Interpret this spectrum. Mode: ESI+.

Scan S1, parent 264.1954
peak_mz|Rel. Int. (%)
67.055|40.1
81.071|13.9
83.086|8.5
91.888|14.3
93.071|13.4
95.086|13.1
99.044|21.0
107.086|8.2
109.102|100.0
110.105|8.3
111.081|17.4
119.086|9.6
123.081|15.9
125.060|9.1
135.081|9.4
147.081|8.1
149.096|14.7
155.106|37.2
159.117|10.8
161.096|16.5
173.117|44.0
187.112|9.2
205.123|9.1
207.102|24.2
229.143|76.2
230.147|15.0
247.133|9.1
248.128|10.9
Ion formula C16H26NO2+; adduct and structure open. A better scan would help confirm this. Estimated probability 0.96. Eluted at 181 s.

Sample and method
Source: Homo sapiens
Instrument: Q Exactive
Study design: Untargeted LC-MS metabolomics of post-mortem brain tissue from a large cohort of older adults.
Material: brain tissue
Title: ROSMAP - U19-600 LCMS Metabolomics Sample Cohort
Tags: brain
